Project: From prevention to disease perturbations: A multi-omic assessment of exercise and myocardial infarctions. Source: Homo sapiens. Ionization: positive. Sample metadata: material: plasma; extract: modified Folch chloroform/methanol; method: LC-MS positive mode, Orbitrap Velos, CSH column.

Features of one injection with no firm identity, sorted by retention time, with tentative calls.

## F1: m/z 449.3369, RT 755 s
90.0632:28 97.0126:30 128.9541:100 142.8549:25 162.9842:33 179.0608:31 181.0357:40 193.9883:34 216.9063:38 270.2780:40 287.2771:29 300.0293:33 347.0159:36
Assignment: Ion formula probably C26H45N2O4+. This scan alone may not settle the call.

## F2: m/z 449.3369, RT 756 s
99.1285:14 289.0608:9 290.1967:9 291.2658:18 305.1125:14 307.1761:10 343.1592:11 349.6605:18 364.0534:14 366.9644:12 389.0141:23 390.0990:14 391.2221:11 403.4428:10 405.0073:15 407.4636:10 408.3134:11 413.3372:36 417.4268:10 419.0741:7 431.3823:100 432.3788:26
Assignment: Ion formula probably C26H45N2O4+. This scan alone may not settle the call. Some main peaks are unassigned, so the spectrum may be mixed.

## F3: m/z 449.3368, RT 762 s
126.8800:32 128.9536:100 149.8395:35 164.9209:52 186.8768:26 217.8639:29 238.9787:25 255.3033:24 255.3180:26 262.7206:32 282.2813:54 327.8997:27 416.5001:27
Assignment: Ion formula probably C26H45N2O4+. This scan alone may not settle the call.

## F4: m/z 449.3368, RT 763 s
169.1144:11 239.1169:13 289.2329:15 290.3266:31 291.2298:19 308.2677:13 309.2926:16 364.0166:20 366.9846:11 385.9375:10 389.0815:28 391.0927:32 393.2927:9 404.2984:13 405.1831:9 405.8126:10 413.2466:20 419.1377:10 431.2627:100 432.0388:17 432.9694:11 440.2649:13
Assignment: Ion formula probably C26H45N2O4+. This scan alone may not settle the call. Some main peaks are unassigned, so the spectrum may be mixed.

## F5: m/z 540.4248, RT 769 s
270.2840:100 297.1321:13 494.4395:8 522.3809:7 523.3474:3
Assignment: Ion formula probably C31H58NO6+. This scan alone may not settle the call. Some main peaks are unassigned, so the spectrum may be mixed.

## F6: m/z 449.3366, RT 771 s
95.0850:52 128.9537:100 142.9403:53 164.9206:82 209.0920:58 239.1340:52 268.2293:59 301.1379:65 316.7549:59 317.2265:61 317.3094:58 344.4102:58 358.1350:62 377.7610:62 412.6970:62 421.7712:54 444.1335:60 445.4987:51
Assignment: Ion formula probably C26H45N2O4+. This scan alone may not settle the call.

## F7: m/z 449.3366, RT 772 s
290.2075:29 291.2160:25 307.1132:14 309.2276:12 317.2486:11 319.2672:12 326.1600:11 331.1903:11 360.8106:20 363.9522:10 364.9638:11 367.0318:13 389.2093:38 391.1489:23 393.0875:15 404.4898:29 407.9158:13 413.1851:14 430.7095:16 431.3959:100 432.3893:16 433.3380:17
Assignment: Ion formula probably C26H45N2O4+. This scan alone may not settle the call. Some main peaks are unassigned, so the spectrum may be mixed.

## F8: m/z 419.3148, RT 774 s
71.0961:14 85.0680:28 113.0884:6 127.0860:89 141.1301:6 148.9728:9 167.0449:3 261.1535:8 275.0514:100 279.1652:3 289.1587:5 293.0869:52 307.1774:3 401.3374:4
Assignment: Ion formula probably C26H43O4+. This scan alone may not settle the call. Some main peaks are unassigned, so the spectrum may be mixed.
